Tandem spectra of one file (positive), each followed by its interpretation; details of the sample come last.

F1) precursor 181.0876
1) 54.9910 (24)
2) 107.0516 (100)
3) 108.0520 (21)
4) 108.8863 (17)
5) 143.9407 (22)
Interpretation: Composition C10H13O3+; not identified further. A better scan would help confirm this. Some main peaks are unassigned, so the spectrum may be mixed. RT = 374 s

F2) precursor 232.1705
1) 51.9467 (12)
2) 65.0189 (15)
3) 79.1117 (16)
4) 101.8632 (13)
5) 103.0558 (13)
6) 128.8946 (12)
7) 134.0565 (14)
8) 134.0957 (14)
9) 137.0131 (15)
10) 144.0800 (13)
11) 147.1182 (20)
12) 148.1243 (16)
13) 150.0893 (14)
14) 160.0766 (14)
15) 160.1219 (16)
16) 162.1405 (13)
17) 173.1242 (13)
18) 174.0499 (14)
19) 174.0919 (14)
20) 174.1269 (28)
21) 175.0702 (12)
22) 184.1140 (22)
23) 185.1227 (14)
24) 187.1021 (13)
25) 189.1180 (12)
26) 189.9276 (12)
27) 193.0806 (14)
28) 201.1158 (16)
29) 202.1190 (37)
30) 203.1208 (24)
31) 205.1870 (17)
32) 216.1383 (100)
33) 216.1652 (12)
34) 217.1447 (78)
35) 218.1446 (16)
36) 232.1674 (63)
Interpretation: Tentative composition C15H22NO+. Some main peaks are unassigned, so the spectrum may be mixed. RT = 379 s

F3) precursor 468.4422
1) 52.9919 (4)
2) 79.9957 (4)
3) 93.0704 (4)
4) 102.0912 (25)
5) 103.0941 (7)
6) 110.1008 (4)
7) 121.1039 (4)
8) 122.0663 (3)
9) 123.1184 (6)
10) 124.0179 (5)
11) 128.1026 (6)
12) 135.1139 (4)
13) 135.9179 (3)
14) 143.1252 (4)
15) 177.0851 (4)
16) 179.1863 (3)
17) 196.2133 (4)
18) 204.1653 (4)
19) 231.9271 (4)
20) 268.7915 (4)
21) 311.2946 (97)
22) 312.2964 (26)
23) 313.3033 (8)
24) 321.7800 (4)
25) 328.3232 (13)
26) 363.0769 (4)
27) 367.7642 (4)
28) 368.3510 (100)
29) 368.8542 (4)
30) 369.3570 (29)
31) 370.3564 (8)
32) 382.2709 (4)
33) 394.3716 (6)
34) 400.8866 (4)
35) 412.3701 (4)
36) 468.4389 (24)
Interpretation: Tentatively CCCCCCCCCCCCCCCCCC(=O)OCCN1C(C)(C)CC(O)CC1(C)C or a related isomer (C29H57NO3, [M+H]+). Class: Fatty Acyls. RT = 382 s.
Structure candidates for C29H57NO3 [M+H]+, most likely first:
- CCCCCCCCCCCCCCCCCC(=O)OCCN1C(C)(C)CC(O)CC1(C)C (60%)
- other (40%)
Assigned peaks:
- m/z 468.4389 C29H58NO3+ precursor
- m/z 368.3510 C23H46NO2+
- m/z 328.3232 C20H42NO2+
- m/z 311.2946 C20H39O2+
- m/z 123.1184 C9H15+
- m/z 102.0912 C5H12NO+

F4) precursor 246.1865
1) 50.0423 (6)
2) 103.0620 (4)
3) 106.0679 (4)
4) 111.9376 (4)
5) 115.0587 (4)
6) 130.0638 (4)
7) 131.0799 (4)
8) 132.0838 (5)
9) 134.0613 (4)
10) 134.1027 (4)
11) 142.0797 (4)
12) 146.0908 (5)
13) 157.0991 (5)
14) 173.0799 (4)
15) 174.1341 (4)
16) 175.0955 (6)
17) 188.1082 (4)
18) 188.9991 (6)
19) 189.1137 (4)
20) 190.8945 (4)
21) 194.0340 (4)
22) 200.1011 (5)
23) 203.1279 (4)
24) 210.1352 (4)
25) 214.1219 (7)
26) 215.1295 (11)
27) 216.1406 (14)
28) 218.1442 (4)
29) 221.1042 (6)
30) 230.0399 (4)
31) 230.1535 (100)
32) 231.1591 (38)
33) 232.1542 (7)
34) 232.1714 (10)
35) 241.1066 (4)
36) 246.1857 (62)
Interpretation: Ion C16H24NO+, likely [M+H]+ of C16H23NO; structure open. RT = 388 s.
Assigned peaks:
- m/z 246.1857 C16H24NO+ precursor
- m/z 232.1714 C15H22NO+ (loss of CH2)
- m/z 230.1535 C15H20NO+ (loss of CH4)
- m/z 188.1082 C12H14NO+ (loss of C4H10)
- m/z 157.0991 C12H13+ (loss of C4H11NO)
- m/z 134.0613 C8H8NO+
- m/z 130.0638 C9H8N+

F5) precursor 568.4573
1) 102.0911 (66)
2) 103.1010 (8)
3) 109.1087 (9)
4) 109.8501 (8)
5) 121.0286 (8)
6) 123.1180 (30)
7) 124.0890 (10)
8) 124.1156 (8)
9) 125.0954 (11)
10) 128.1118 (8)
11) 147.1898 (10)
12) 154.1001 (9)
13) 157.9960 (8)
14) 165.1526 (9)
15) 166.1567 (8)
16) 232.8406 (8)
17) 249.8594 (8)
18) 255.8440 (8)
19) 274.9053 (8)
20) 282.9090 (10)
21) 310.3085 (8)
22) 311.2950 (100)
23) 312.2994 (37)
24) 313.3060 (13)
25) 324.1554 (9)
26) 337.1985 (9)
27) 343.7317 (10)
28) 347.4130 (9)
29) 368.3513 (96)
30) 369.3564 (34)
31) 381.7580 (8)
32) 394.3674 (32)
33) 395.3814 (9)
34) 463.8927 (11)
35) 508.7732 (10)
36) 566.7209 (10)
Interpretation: Ion C33H62NO6+, likely [M+H]+ of C33H61NO6; structure open. A better scan would help confirm this. RT = 390 s.
Structure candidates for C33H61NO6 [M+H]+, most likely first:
- CCCCCCCCCCCCCCCCCC(=O)OCCN1C(C)(C)CC(OC(=O)CCC(=O)O)CC1(C)C (in silico) (18%)
- other (82%)
Assigned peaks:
- m/z 394.3674 C25H48NO2+
- m/z 368.3513 C23H46NO2+
- m/z 313.3060 C20H41O2+
- m/z 311.2950 C20H39O2+
- m/z 310.3085 C20H40NO+
- m/z 166.1567 C11H20N+
- m/z 125.0954 C8H13O+
- m/z 123.1180 C9H15+
- m/z 121.0286 C7H5O2+
- m/z 102.0911 C5H12NO+

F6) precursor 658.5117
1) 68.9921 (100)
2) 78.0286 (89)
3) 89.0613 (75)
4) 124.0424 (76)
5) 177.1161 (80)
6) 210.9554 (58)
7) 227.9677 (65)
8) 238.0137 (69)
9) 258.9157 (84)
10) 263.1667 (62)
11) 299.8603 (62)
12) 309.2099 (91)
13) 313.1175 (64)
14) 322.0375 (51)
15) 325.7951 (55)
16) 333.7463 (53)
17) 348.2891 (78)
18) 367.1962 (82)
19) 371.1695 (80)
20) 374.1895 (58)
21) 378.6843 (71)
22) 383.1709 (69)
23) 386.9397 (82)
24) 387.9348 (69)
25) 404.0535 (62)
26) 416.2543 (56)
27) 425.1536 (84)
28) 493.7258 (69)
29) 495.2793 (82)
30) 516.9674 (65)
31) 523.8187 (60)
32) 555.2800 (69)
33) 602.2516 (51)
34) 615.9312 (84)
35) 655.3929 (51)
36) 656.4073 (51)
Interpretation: Tentative composition C33H72NO11+. The call may need more than this one scan. Some main peaks are unassigned, so the spectrum may be mixed. RT = 391 s

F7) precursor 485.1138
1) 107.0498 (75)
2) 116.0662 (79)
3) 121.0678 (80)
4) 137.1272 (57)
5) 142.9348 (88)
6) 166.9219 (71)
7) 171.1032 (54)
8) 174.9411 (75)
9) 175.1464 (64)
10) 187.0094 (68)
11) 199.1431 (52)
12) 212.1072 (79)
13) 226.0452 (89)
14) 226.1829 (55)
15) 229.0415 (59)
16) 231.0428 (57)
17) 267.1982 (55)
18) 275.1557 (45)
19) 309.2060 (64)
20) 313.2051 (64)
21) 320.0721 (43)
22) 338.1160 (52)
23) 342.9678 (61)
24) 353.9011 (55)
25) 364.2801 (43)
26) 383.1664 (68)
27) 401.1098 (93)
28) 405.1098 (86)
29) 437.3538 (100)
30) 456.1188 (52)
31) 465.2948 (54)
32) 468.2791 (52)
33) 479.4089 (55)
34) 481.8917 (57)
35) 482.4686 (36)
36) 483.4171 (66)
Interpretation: Tentative composition C23H21F3N2NaO3S+. Another ion of the same compound would help confirm this. RT = 402 s

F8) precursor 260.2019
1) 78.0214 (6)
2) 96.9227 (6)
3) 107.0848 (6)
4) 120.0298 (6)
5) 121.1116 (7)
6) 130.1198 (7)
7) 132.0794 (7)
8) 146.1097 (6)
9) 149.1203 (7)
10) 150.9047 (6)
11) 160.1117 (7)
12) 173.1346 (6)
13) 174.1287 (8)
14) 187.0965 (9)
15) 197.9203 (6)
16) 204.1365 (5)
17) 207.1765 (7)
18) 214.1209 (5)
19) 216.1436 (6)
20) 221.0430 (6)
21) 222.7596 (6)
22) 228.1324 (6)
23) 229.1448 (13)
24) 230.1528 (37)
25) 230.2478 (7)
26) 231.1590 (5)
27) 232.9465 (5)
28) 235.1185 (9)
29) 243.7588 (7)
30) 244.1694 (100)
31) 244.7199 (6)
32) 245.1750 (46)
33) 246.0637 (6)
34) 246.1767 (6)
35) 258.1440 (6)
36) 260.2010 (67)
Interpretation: Ion C17H26NO+, likely [M+H]+ of C17H25NO; structure open. RT = 405 s.
Assigned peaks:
- m/z 260.2010 C17H26NO+ precursor
- m/z 244.1694 C16H22NO+ (loss of CH4)
- m/z 230.1528 C15H20NO+ (loss of C2H6)
- m/z 204.1365 C13H18NO+ (loss of C4H8)
- m/z 174.1287 C12H16N+ (loss of C5H10O)
- m/z 160.1117 C11H14N+
- m/z 132.0794 C9H10N+
- m/z 107.0848 C8H11+

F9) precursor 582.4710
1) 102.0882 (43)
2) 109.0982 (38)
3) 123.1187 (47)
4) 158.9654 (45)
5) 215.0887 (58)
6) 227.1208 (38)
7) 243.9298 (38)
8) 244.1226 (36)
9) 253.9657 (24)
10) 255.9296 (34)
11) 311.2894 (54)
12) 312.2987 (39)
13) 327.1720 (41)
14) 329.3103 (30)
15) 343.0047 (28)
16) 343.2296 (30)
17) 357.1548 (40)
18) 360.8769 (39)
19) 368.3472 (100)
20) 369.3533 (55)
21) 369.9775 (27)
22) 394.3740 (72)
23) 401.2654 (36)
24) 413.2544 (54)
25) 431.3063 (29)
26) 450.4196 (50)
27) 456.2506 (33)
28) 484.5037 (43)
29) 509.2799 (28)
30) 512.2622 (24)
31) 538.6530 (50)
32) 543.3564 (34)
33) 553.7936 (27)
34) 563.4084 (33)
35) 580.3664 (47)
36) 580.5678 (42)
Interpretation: Tentative composition C34H64NO6+. A better scan would help confirm this. Some main peaks are unassigned, so the spectrum may be mixed. RT = 411 s

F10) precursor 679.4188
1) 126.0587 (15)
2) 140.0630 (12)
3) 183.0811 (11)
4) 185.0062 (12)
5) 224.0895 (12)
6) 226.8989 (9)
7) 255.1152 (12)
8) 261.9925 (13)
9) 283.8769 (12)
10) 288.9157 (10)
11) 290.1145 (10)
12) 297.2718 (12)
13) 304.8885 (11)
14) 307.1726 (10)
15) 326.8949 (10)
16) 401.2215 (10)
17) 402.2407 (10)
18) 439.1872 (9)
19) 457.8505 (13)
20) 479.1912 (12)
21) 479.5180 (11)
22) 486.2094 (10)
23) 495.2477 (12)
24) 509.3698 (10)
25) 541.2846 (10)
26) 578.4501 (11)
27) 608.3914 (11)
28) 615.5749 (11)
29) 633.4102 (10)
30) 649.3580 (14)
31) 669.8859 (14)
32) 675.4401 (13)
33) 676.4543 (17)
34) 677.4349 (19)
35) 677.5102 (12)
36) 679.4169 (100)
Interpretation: Composition C39H60NaO8+; not identified further. Another ion of the same compound would help confirm this. Some main peaks are unassigned, so the spectrum may be mixed. RT = 417 s

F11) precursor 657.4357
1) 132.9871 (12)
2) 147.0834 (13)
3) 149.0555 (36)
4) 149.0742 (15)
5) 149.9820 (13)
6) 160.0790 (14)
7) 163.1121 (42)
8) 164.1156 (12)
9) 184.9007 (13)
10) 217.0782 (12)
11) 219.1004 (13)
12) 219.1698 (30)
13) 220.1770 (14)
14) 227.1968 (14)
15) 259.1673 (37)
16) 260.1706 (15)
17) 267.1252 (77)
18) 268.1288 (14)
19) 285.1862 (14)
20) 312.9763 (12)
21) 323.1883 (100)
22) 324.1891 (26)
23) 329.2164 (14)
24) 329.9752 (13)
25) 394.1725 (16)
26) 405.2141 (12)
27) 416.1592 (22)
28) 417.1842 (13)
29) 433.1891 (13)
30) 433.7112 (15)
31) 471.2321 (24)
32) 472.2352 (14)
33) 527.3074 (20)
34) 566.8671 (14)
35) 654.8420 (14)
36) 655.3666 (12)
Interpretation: Tentative composition C39H61O8+. A better scan would help confirm this. Some main peaks are unassigned, so the spectrum may be mixed. RT = 418 s

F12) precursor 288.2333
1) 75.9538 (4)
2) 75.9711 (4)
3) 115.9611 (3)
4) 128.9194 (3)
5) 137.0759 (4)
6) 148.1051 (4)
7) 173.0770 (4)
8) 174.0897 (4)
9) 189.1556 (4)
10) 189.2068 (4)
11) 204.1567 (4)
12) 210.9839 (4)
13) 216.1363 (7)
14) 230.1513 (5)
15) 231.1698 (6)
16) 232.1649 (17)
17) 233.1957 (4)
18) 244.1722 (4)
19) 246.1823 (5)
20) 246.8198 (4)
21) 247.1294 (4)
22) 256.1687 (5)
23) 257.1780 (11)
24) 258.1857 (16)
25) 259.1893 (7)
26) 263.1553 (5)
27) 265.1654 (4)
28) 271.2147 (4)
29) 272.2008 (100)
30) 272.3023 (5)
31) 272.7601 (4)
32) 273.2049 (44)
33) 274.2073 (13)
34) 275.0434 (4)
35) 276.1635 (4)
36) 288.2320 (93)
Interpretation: Ion C19H30NO+, likely [M+H]+ of C19H29NO; structure open. RT = 437 s.
Structure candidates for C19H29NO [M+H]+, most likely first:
- CC(C)(C)c1cc(C(C)(C)C)c2oc(C(C)(C)C)nc2c1 (in silico) (9%)
- CC(C)(C)c1cc2c(c(C(C)(C)C)n1)OCC21CCCC1 (4%)
- other (87%)
Assigned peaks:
- m/z 288.2320 C19H30NO+ precursor
- m/z 272.2008 C18H26NO+ (loss of CH4)
- m/z 258.1857 C17H24NO+ (loss of C2H6)
- m/z 246.1823 C16H24NO+ (loss of C3H6)
- m/z 230.1513 C15H20NO+ (loss of C4H10)
- m/z 216.1363 C14H18NO+ (loss of C5H12)

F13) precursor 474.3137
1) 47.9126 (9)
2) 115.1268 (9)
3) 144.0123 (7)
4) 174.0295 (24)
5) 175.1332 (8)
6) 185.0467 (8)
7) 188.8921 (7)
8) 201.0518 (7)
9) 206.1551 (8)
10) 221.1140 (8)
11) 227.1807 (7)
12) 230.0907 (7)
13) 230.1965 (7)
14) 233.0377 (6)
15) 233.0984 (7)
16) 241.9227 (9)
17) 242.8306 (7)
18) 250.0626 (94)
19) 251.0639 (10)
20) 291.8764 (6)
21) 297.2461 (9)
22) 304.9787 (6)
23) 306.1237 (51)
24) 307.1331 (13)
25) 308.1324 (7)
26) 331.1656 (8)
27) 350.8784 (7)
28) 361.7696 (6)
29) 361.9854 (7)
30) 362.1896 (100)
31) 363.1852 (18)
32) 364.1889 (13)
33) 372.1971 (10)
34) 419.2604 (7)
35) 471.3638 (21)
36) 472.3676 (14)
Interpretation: Tentative composition C28H45NO3P+. A better scan would help confirm this. RT = 442 s.
Structure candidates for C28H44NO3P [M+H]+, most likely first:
- CC(C)(C)c1ccc(OP(N)(=O)Oc2ccc(C(C)(C)C)cc2C(C)(C)C)c(C(C)(C)C)c1 (in silico) (11%)
- other (89%)
Assigned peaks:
- m/z 362.1896 C20H29NO3P+
- m/z 306.1237 C16H21NO3P+
- m/z 230.0907 C10H17NO3P+
- m/z 227.1807 C17H23+
- m/z 174.0295 C6H9NO3P+

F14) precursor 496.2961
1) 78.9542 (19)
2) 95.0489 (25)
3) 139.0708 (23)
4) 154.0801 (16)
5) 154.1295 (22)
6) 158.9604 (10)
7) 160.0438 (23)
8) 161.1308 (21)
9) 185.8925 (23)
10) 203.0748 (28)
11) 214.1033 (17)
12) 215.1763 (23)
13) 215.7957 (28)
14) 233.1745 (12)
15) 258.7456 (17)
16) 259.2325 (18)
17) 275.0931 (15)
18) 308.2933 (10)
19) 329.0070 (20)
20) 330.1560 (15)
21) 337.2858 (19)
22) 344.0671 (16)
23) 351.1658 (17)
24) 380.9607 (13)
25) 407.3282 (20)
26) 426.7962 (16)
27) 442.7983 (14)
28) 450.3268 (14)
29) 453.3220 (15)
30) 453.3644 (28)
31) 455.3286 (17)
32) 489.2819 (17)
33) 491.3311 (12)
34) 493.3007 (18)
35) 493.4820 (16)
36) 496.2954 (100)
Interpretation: Tentative composition C28H44NNaO3P+. Another ion of the same compound would help confirm this. Some main peaks are unassigned, so the spectrum may be mixed. RT = 443 s

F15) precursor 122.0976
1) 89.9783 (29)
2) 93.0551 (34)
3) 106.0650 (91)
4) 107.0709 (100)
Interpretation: Ion C8H12N+, likely [M+H]+ of C8H11N; structure open. RT = 445 s.
Structure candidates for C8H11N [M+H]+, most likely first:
- N,N-Dimethylaniline, CN(C)c1ccccc1 (17%)
- other (83%)
Assigned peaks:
- m/z 106.0650 C7H8N+ (loss of CH4)

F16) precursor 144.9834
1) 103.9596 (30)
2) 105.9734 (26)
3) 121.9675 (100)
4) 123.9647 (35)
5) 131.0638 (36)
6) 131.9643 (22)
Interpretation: Tentative composition C5H2N2NaS+. The call may need more than this one scan. Some main peaks are unassigned, so the spectrum may be mixed. RT = 449 s

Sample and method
MS platform: maXis
Preparation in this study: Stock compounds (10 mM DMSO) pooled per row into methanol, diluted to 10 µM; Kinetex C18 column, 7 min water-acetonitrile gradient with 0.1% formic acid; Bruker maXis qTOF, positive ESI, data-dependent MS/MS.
Run details: dose: 10 µM; extract: methanol; run type: standard
Study: NIH Pharmacologically Active Library
MassIVE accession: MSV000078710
